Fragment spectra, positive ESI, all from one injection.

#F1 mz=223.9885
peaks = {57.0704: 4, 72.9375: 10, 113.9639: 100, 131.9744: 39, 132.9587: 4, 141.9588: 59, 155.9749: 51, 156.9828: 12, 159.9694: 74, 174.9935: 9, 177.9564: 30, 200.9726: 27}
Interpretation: Likely inorganic or metal-containing ion. RT = 5.9 min

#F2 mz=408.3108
peaks = {75.0268: 13, 81.0701: (6, "C6H9+"), 90.9769: 12, 95.0854: (6, "C7H11+"), 107.0851: (5, "C8H11+"), 123.1174: (4, "C9H15+"), 126.0221: 5, 133.1013: (5, "C10H13+"), 135.1170: (17, "C10H15+"), 147.1169: (6, "C11H15+"), 159.1169: (4, "C12H15+"), 213.1640: (7, "C16H21+"), 243.2111: (42, "C18H27+"), 289.2156: (4, "C19H29O2+"), 319.2412: (4, "C24H31+"), 337.2522: (41, "C24H33O+"), 355.2638: (100, "C24H35O2+"), 356.2686: 10, 373.2745: (33, "C24H37O3+"), 408.3095: (11, "C24H42NO4+ (precursor)")}
Interpretation: [M+NH4]+ of C24H38O4; a weak lead is 7alpha-hydroxy-3-oxo-5beta-cholan-24-oate, CC(CCC(=O)O)C1CCC2C3C(O)CC4CC(=O)CCC4(C)C3CCC12C or something close to it. Class: Steroids and steroid derivatives. RT = 5.8 min.
Ranked candidates for C24H38O4 [M+NH4]+: Apocholic acid, CC(CCC(=O)O)C1CCC2=C3CCC4CC(O)CCC4(C)C3CC(O)C21C: 30%; 7alpha-hydroxy-3-oxo-5beta-cholan-24-oate, CC(CCC(=O)O)C1CCC2C3C(O)CC4CC(=O)CCC4(C)C3CCC12C: 12%; something else: 58%

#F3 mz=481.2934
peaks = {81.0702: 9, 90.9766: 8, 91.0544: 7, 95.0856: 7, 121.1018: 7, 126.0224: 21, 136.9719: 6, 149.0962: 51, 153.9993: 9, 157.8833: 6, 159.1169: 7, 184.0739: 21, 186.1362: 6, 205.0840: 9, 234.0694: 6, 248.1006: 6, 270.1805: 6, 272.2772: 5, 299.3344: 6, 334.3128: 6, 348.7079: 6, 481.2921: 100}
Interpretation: By mass alone: 159.1169 C12H15+, 149.0962 C10H13O+, 121.1018 C9H13+, 95.0856 C7H11+, 91.0544 C7H7+, 81.0702 C6H9+. RT = 5.8 min

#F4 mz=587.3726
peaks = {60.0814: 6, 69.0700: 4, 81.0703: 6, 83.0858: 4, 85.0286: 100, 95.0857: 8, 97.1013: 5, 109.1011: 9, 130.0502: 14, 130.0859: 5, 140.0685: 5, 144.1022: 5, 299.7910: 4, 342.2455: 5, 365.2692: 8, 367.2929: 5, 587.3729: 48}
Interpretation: By mass alone: 144.1022 C7H14NO2+, 130.0502 C5H8NO3+, 109.1011 C8H13+, 95.0857 C7H11+, 85.0286 C4H5O2+, 81.0703 C6H9+, 60.0814 C3H10N+. Commonly read as 85.0286 (the acylcarnitine marker), though other structures fit. RT = 5.9 min

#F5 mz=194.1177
peaks = {58.0657: (18, "C3H8N+"), 107.0492: (3, "C7H7O+"), 135.0443: (56, "C8H7O2+"), 194.1179: (100, "C11H16NO2+ (precursor)")}
Interpretation: Tentatively (4-carboxyphenyl)methyl-trimethylazanium, C[N+](C)(C)Cc1ccc(C(=O)O)cc1 (C11H16NO2, [M]+). RT = 5.7 min.
Ranked candidates for C11H16NO2 [M]+: (4-carboxyphenyl)methyl-trimethylazanium, C[N+](C)(C)Cc1ccc(C(=O)O)cc1: 58%; (3-carboxyphenyl)methyl-trimethylazanium, C[N+](C)(C)Cc1cccc(C(=O)O)c1: 6%; something else: 36%

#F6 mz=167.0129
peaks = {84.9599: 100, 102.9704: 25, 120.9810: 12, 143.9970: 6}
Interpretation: Likely inorganic or metal-containing ion. RT = 5.9 min

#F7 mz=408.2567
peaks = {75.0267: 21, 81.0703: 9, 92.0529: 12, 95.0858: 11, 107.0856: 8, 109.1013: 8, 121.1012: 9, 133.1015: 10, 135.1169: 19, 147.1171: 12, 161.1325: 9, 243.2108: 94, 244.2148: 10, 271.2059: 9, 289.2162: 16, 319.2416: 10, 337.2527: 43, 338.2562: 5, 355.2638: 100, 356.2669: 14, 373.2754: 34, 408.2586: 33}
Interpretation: Best ion formula, uncertain: C23H38NO3S+. RT = 5.7 min

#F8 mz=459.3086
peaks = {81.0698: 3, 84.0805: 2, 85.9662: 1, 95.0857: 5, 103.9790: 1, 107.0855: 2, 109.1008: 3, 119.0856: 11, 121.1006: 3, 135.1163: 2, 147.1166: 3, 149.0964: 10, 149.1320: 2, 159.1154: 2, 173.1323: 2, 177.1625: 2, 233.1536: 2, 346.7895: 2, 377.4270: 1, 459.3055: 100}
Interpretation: By mass alone: 173.1323 C13H17+, 149.1320 C11H17+, 149.0964 C10H13O+, 147.1166 C11H15+, 135.1163 C10H15+, 121.1006 C9H13+, 119.0856 C9H11+, 109.1008 C8H13+, 107.0855 C8H11+, 95.0857 C7H11+, 84.0805 C5H10N+, 81.0698 C6H9+. Commonly read as 84.0805 (lysine or pipecolate immonium), though other structures fit. RT = 5.9 min

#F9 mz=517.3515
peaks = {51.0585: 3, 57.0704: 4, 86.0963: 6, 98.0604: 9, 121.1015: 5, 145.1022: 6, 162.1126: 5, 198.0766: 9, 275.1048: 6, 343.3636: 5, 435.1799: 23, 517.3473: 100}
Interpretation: By mass alone: 145.1022 C11H13+, 121.1015 C9H13+, 98.0604 C5H8NO+, 86.0963 C5H12N+, 57.0704 C4H9+. Commonly read as 86.0963 (leucine or isoleucine immonium), though other structures fit. RT = 5.8 min

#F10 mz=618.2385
peaks = {140.0680: (5, "C5H11NNaO2+"), 148.0042: (100, "C2H7NNaO3S+"), 295.1056: 4, 371.9037: 5, 395.2562: 36, 484.2502: 24, 502.2595: 18, 520.2696: (28, "C26H43NNaO6S+"), 538.2780: 6}
Interpretation: [M+Na]+ of C26H45NO10S2; a weak lead is 3-Sulfocholyltaurine, CC(CCC(=O)NCCS(=O)(=O)O)C1CCC2C3C(O)CC4CC(OS(=O)(=O)O)CCC4(C)C3CC(O)C12C or something close to it. RT = 6.0 min.
Ranked candidates for C26H45NO10S2 [M+Na]+: 3-Sulfocholyltaurine, CC(CCC(=O)NCCS(=O)(=O)O)C1CCC2C3C(O)CC4CC(OS(=O)(=O)O)CCC4(C)C3CC(O)C12C: 14%; CC(CCC(=O)NCCS(=O)(=O)O)C1CCC2C3C(OS(=O)(=O)O)CC4CC(O)CCC4(C)C3CC(O)C12C: 9%; CC(CCC(=O)NCCS(=O)(=O)O)C1CCC2C3C(OS(=O)(=O)O)C(O)C4CC(O)CCC4(C)C3CCC12C: 7%; something else: 70%

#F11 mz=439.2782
peaks = {62.0607: (4, "C2H8NO+"), 81.0707: (3, "C6H9+"), 90.9771: 3, 95.0855: (4, "C7H11+"), 109.1016: (5, "C8H13+"), 123.1178: (3, "C9H15+"), 128.0319: (17, "C3H7NNaO3+"), 134.0142: 3, 135.1166: (3, "C10H15+"), 183.0739: (3, "C6H12N2NaO3+"), 260.8877: 3, 283.2381: (3, "C16H31N2O2+"), 299.2573: (25, "C18H35O3+"), 352.2462: (15, "C18H35NNaO4+"), 418.2897: 4, 421.2646: 5, 439.2788: (100, "C21H40N2NaO6+ (precursor)")}
Interpretation: Best ion formula, uncertain: C21H40N2NaO6+. RT = 6.0 min

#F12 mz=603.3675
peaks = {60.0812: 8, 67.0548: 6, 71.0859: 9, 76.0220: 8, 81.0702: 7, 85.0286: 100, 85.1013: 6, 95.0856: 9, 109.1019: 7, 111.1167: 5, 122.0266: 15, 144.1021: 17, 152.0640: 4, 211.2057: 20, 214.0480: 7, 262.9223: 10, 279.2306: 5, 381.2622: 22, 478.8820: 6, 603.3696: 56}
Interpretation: Ranked ion formulas (unconfirmed): C30H55N2O8S+, score 0.17. By mass alone: 144.1021 C7H14NO2+, 109.1019 C8H13+, 95.0856 C7H11+, 85.1013 C6H13+, 85.0286 C4H5O2+, 81.0702 C6H9+, 71.0859 C5H11+, 67.0548 C5H7+, 60.0812 C3H10N+. Commonly read as 85.0286 (the acylcarnitine marker), though other structures fit. RT = 5.9 min

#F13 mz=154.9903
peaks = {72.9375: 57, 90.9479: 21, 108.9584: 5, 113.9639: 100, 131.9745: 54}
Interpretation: Likely inorganic or metal-containing ion. RT = 5.7 min

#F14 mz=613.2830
peaks = {126.0221: (32, "C2H8NO3S+"), 159.1172: (5, "C12H15+"), 199.1485: (5, "C15H19+"), 208.0644: (10, "C7H14NO4S+"), 209.1327: 15, 213.1635: (7, "C16H21+"), 225.1637: (5, "C17H21+"), 227.1434: (15, "C16H19O+"), 227.1799: (6, "C17H23+"), 319.2432: 22, 337.2524: 48, 338.2547: 6, 462.2684: (100, "C22H40NO9+"), 463.2692: 15, 480.2780: 27, 498.2906: (14, "C23H48NO6S2+")}
Interpretation: [M+NH4]+ of C26H45NO10S2; a weak lead is 3-Sulfocholyltaurine, CC(CCC(=O)NCCS(=O)(=O)O)C1CCC2C3C(O)CC4CC(OS(=O)(=O)O)CCC4(C)C3CC(O)C12C or something close to it. RT = 6.0 min.
Ranked candidates for C26H45NO10S2 [M+NH4]+: 3-Sulfocholyltaurine, CC(CCC(=O)NCCS(=O)(=O)O)C1CCC2C3C(O)CC4CC(OS(=O)(=O)O)CCC4(C)C3CC(O)C12C: 28%; CC(CCC(=O)NCCS(=O)(=O)O)C1CCC2C3C(OS(=O)(=O)O)CC4CC(O)CCC4(C)C3CC(O)C12C: 14%; CC(CCC(=O)NCCS(=O)(=O)O)C1CCC2C3C(O)CC4CC(O)CCC4(C)C3CC(OS(=O)(=O)O)C12C (in silico): 3%; something else: 55%

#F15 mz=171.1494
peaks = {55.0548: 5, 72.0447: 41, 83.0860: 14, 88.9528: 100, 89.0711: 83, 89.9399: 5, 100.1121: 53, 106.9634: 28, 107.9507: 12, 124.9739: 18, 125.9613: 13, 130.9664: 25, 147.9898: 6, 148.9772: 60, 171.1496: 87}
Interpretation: Ion C9H19N2O+, likely [M+H]+ of C9H18N2O; structure open. RT = 5.8 min

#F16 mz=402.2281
peaks = {67.0546: (5, "C5H7+"), 81.0701: (9, "C6H9+"), 90.9767: 8, 95.0856: (10, "C7H11+"), 105.0699: (11, "C8H9+"), 119.0493: (100, "C8H7O+"), 121.1013: (7, "C9H13+"), 126.0213: 7, 134.0269: 12, 158.1365: 7, 232.9279: 10, 237.1124: (14, "C13H17O4+"), 317.2597: 7, 383.3290: 9}
Interpretation: Best ion formula, uncertain: C23H32NO5+. This scan alone may not settle the call. RT = 5.8 min

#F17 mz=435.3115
peaks = {67.0547: (70, "C5H7+"), 79.0545: (64, "C6H7+"), 81.0701: (67, "C6H9+"), 91.0543: (83, "C7H7+"), 93.0701: (84, "C7H9+"), 95.0856: (55, "C7H11+"), 97.0650: (32, "C6H9O+"), 105.0700: (78, "C8H9+"), 107.0857: (38, "C8H11+"), 117.0698: (64, "C9H9+"), 119.0855: (71, "C9H11+"), 121.1014: (39, "C9H13+"), 129.0703: (58, "C10H9+"), 131.0857: (100, "C10H11+"), 133.1012: (49, "C10H13+"), 141.0701: (33, "C11H9+"), 143.0857: (52, "C11H11+"), 145.1015: (52, "C11H13+"), 159.1175: (36, "C12H15+"), 169.1013: (33, "C13H13+"), 171.1170: (58, "C13H15+"), 185.1327: (34, "C14H17+")}
Interpretation: Ion C26H43O5+, likely [M+H]+ of C26H42O5; structure open. RT = 5.8 min

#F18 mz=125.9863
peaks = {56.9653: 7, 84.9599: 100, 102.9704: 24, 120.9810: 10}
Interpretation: Reads as calcium adduct ion (CaC3H4NO2+). RT = 5.9 min

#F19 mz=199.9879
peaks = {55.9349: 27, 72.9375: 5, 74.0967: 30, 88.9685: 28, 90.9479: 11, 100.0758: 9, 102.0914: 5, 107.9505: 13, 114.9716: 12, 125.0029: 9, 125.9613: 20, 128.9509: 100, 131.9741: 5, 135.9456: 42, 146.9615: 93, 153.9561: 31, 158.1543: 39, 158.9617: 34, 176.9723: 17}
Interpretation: Likely inorganic or metal-containing ion. RT = 6.1 min

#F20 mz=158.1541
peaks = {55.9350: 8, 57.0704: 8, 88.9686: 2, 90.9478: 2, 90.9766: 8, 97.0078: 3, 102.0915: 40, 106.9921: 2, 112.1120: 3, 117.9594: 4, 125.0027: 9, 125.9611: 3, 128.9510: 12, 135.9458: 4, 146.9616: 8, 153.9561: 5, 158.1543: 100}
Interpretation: Ion C9H20NO+, likely [M+H]+ of C9H19NO; structure open. RT = 6.0 min

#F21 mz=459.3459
peaks = {90.9767: 7, 95.0854: (12, "C7H11+"), 109.1013: (13, "C8H13+"), 119.0855: (30, "C9H11+"), 121.1013: (10, "C9H13+"), 135.0802: (12, "C9H11O+"), 147.1180: 8, 149.0965: (31, "C10H13O+"), 175.1481: (11, "C13H19+"), 177.1648: (9, "C13H21+"), 187.1491: (8, "C14H19+"), 189.1646: (11, "C14H21+"), 363.2362: 7, 448.8199: 7, 459.3474: (100, "C29H47O4+ (precursor)")}
Interpretation: Ion C29H47O4+, likely [M+H]+ of C29H46O4; structure open. This scan alone may not settle the call. RT = 6.0 min

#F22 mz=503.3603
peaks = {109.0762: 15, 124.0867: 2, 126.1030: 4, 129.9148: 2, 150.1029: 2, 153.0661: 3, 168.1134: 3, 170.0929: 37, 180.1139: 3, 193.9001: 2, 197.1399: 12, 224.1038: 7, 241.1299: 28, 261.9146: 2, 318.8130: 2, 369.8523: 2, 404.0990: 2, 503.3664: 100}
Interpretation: By mass alone: 153.0661 C7H9N2O2+, 109.0762 C6H9N2+. RT = 5.7 min
